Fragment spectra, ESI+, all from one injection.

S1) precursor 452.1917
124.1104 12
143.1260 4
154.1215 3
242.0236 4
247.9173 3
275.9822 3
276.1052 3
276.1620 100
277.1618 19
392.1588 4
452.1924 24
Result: Not annotated. Observed at 1.1 min.

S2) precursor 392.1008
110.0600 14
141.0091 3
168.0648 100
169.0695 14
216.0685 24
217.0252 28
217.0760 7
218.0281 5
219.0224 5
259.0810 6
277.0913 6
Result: Mass differences fit C6H8O6 to 216.0685. Fragments with one fitting formula: 110.0600 C6H8NO+. Formula candidates: C15H22NO9S+ 0.39. Observed at 1.7 min.

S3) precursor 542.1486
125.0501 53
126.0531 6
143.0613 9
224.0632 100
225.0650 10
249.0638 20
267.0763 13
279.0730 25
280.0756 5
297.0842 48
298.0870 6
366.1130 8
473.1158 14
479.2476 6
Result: [M+H]+ of C22H22F3N5O8; a weak lead is O=C(O)C1OC(OCC(c2ncncc2F)C(O)(Cn2cncn2)c2ccc(F)cc2F)C(O)C(O)C1O or something close to it. Class: Organooxygen compounds. Confidence 0.66. Observed at 2.9 min.
Chance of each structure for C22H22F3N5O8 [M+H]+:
  O=C(O)C1OC(OCC(c2ncncc2F)C(O)(Cn2cncn2)c2ccc(F)cc2F)C(O)C(O)C1O: 66%
  none of these: 34%

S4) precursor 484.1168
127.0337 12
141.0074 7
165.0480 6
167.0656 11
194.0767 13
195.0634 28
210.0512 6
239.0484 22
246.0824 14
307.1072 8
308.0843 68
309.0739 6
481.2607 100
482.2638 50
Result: Mass differences fit C6H8O6 to 308.0843. Observed at 3.1 min.

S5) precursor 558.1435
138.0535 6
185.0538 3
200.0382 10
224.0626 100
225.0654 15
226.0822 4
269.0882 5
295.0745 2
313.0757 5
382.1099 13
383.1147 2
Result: Mass differences fit C6H8O6 to 382.1099. C22H23F3N5O9+; most likely C22H22F3N5O9 as [M+H]+. No structure assigned. Class: Organooxygen compounds. Confidence 0.80. Observed at 3.1 min.
Chance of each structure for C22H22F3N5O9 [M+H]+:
  CC(O)(c1nc(OC2OC(C(=O)O)C(O)C(O)C2O)ncc1F)C(O)(Cn1cncn1)c1ccc(F)cc1F (in silico): 6%
  O=C(O)C1OC(Oc2ncc(F)c(C(CO)C(O)(Cn3cncn3)c3ccc(F)cc3F)n2)C(O)C(O)C1O (in silico): 4%
  O=C(O)C1OC(Oc2ncnc(C(CO)C(O)(Cn3cncn3)c3ccc(F)cc3F)c2F)C(O)C(O)C1O (in silico): 4%
  none of these: 86%

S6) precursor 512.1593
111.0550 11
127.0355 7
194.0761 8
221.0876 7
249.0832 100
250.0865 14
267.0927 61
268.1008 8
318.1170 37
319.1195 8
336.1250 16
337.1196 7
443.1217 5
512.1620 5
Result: Mass differences fit C6H8O6 to 336.1250. Fragments with one fitting formula: 111.0550 C5H7N2O+. Observed at 3.2 min.

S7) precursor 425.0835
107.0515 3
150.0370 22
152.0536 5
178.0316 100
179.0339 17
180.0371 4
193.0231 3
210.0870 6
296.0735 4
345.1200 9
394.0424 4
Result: C18H21N2O6S2+; most likely C18H20N2O6S2 as [M+H]+. No structure assigned. Confidence 0.89. Observed at 3.3 min.
Chance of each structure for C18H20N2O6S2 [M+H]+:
  CNCCN1C(=O)C(OS(=O)(=O)O)C(c2ccc(O)cc2)Sc2ccccc21 (in silico): 20%
  CNCCN1C(=O)C(O)C(c2ccc(OS(=O)(=O)O)cc2)Sc2ccccc21 (in silico): 3%
  none of these: 77%

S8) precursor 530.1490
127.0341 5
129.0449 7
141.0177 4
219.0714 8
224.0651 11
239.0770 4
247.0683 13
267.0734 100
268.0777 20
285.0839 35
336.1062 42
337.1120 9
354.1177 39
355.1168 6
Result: Mass differences fit C6H8O6 to 354.1177. Observed at 3.4 min.

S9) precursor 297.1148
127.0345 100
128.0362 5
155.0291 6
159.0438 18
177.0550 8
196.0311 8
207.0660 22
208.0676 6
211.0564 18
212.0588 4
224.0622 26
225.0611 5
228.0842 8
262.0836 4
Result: [M+H]+ of C13H14F2N4O2; a weak lead is CC(C(N)=O)C(O)(Cn1cncn1)c1cc(F)ccc1F or something close to it. Class: Benzene and substituted derivatives. Confidence 0.50. Observed at 3.5 min.
Chance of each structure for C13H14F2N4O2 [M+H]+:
  CC(C(N)=O)C(O)(Cn1cncn1)c1cc(F)ccc1F: 40%
  CC(C(N)=O)C(O)(Cn1cncn1)c1ccc(F)cc1F: 18%
  none of these: 42%

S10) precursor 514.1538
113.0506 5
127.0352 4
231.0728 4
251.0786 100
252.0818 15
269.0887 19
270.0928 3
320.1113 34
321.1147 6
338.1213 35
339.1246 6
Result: Mass differences fit C6H8O6 to 338.1213. Tentative composition C21H23F3N5O7+. Confidence 0.59. Observed at 3.6 min.

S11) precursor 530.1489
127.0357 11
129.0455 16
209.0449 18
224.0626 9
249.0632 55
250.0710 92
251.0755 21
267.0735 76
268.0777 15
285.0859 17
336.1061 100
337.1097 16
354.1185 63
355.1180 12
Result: No annotation. Observed at 4.0 min.

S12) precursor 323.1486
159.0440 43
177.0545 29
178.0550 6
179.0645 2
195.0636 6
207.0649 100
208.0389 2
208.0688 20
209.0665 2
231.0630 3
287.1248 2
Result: Peaks explained: 207.0649 C11H11O4+, 195.0636 C10H11O4+, 177.0545 C10H9O3+, 159.0440 C10H7O2+. [M+H]+ of C17H22O6; best candidate, uncertain: Mycophendic acid, COc1c(C)c2c(c(O)c1CCC(C)CCC(=O)O)C(=O)OC2. Class: Isocoumarans. Confidence 0.51. Observed at 4.0 min.
Chance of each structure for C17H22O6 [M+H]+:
  Mycophendic acid, COc1c(C)c2c(c(O)c1CCC(C)CCC(=O)O)C(=O)OC2: 51%
  COc1c(C)c2c(c(O)c1CCCCCCC(=O)O)C(=O)OC2: 4%
  none of these: 45%

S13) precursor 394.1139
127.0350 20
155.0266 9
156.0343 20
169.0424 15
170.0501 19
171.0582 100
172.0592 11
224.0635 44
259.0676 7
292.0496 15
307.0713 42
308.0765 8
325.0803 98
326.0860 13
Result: Unknown. Observed at 4.8 min.

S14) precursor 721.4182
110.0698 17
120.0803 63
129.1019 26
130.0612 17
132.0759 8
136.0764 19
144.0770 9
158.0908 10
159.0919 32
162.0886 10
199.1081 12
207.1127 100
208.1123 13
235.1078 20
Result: Fragments with one fitting formula: 129.1019 C6H13N2O+, 120.0803 C8H10N+. Observed at 4.9 min.

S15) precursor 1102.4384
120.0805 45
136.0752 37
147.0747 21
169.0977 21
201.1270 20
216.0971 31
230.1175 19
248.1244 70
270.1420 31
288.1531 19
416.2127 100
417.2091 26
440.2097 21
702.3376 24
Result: Fragments with one fitting formula: 147.0747 C5H11N2O3+, 120.0805 C8H10N+. Observed at 5.7 min.

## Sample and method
Source: Homo sapiens
Instrument: maXis
Study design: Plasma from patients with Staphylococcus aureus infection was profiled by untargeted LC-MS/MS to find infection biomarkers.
Sample: material: plasma
Project: S aureus infection biomarkers
Keywords: GNPS, Metabolomics, plasma, human
Accession: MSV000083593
